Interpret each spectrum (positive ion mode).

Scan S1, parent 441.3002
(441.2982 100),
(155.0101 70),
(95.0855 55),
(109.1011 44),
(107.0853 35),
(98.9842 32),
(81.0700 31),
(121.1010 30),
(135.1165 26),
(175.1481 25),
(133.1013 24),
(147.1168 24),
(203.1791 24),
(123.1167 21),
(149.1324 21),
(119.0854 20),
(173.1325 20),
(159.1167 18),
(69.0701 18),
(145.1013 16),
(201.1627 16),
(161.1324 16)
Composition C28H41O4+; not identified further. Class: Prenol lipids. Estimated probability 0.98. tR 370 s.

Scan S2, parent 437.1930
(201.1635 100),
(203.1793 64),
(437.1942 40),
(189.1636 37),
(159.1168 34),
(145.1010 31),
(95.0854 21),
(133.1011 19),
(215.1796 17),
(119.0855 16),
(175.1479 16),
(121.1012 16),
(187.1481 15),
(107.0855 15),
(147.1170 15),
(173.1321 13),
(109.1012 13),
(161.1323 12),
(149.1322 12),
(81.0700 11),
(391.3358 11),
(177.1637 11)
Ion C21H34KO7+, likely [M+K]+ of C21H34O7; structure open. A better scan would help confirm this. Estimated probability 0.75. tR 369 s.

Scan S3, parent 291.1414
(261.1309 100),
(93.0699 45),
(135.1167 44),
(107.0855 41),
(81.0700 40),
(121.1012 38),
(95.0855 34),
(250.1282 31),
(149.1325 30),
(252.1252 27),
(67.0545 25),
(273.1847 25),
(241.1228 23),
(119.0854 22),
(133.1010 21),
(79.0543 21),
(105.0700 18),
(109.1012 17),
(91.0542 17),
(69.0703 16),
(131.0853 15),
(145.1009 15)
Neutral losses: CH2O to 261.1309. By mass alone: 107.0855 C8H11+, 93.0699 C7H9+, 81.0700 C6H9+. Ranked ion formulas (unconfirmed): C17H23O2S+ 0.82. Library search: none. tR 370 s.

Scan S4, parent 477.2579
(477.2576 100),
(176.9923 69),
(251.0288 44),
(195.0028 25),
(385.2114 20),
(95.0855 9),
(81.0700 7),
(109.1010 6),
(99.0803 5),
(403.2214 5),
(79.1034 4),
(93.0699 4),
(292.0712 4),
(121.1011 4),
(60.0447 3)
Tentatively the lipid LPG O-15:1 (C21H43O8P, [M+Na]+). Estimated probability 0.58. tR 374 s.

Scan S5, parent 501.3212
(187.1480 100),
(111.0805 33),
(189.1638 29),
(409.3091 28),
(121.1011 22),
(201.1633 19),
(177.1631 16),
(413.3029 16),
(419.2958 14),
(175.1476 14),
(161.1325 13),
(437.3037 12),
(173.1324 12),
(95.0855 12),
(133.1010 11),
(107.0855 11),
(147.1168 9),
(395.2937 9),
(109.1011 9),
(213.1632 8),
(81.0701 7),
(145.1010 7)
Ion C30H45O6+, likely [M+H]+ of C30H44O6; structure open. Estimated probability 0.86. tR 378 s.

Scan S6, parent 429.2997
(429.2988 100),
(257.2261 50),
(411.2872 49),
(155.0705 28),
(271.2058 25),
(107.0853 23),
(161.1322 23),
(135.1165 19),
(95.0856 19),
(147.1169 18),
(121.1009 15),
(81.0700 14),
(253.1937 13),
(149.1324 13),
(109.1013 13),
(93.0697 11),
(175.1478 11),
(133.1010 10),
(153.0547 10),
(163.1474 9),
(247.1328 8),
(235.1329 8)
Ion C27H41O4+, likely [M+H]+ of C27H40O4; structure open. Class: Steroids and steroid derivatives. Estimated probability 0.80. tR 373 s.
Structure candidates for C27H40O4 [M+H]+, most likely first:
  Cc1c(O)cc(C(C)C2CCC3C4CCC5CC(O)CCC5(C)C4CCC23C)oc1=O (in silico): 15%
  none of these: 85%

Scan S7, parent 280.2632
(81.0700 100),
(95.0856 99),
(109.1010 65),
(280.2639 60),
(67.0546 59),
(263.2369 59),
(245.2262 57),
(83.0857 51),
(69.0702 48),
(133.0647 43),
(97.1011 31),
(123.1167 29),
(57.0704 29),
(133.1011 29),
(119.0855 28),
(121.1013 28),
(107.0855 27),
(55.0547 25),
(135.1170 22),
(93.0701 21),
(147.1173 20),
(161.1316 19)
Neutral losses: NH3 to 263.2369, H2O + NH3 to 245.2262. Composition C18H34NO+; not identified further. Estimated probability 1.00. tR 368 s.

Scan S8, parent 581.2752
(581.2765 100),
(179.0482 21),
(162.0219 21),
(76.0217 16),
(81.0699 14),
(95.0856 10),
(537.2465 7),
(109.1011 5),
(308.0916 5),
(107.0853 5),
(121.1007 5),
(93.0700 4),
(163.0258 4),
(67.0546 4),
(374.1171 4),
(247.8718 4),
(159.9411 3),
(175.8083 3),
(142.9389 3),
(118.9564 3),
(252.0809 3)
By mass alone: 109.1011 C8H13+, 95.0856 C7H11+, 81.0699 C6H9+. Formula: undetermined. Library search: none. tR 368 s.

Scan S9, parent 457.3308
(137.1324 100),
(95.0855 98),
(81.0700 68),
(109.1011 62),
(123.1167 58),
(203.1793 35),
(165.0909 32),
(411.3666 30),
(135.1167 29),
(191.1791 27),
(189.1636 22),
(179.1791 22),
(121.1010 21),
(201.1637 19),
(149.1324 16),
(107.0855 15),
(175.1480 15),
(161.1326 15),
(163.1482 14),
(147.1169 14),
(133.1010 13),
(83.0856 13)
Composition C29H45O4+; not identified further. A better scan would help confirm this. Estimated probability 0.96. tR 380 s.

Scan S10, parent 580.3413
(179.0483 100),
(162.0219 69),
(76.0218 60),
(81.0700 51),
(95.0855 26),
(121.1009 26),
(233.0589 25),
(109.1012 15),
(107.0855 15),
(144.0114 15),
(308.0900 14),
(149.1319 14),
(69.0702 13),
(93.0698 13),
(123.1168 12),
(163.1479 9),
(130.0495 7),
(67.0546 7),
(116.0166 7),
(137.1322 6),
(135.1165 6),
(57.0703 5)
Tentative composition C30H50N3O6S+. Class: Carboxylic acids and derivatives. Estimated probability 0.89. tR 370 s.

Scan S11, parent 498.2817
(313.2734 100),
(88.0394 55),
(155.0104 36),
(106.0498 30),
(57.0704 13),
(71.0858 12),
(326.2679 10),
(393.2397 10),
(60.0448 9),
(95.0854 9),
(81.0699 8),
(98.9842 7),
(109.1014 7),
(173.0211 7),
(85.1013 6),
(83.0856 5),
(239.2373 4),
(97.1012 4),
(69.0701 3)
Tentatively the lipid LPS 16:0 (C22H44NO9P, [M+H]+). Estimated probability 0.61. tR 367 s.

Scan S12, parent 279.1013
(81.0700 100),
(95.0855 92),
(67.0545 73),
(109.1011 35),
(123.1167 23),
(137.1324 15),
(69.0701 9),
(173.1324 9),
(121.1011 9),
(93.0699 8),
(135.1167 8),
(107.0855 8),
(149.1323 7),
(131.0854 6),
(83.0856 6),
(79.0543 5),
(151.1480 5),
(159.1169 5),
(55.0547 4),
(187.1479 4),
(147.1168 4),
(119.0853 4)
Tentative composition C18H15O3+. Estimated probability 0.76. tR 381 s.

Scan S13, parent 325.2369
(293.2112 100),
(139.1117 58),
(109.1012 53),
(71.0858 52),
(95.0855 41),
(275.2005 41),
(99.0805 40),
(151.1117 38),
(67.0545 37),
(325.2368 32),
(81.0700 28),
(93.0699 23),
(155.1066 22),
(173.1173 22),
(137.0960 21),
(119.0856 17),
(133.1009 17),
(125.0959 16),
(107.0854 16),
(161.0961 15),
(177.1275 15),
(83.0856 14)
Neutral losses: CH4O to 293.2112. Tentatively the lipid FA 18:3;O2 methyl ester (C19H32O4, [M+H]+). Estimated probability 0.52. tR 368 s.

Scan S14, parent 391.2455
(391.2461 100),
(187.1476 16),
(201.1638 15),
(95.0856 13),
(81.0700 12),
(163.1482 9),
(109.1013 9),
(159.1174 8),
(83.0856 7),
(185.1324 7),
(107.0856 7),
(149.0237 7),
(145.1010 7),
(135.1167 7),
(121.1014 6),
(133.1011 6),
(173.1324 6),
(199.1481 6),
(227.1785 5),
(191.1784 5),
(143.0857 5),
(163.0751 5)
Ion C21H36NaO5+, likely [M+Na]+ of C21H36O5; structure open. A better scan would help confirm this. Estimated probability 0.91. tR 372 s.
Structure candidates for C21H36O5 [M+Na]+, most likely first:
  Carboprost, CCCCCC(C)(O)C=CC1C(O)CC(O)C1CC=CCCCC(=O)O: 41%
  CCCCC(C)C(O)C=CC1C(O)CC(=O)C1CCCCCCC(=O)O: 9%
  CCCCCC(O)C=CC1C(CCCCCCC(=O)O)=C(OC)CC1O: 5%
  C=CC(O)(CC=CC1C(O)CC(O)C1CCCCCCC(=O)O)CCC: 5%
  none of these: 40%

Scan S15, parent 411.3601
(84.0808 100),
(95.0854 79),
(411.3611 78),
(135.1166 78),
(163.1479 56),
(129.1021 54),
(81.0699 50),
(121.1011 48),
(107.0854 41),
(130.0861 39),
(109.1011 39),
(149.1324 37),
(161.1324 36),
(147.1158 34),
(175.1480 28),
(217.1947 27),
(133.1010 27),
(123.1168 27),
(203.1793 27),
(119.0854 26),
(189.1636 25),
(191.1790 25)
By mass alone: 163.1479 C12H19+, 95.0854 C7H11+, 84.0808 C5H10N+. Formula: undetermined. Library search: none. tR 379 s.

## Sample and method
Source given for the study: environmental samples
Instrument: Q Exactive
Method: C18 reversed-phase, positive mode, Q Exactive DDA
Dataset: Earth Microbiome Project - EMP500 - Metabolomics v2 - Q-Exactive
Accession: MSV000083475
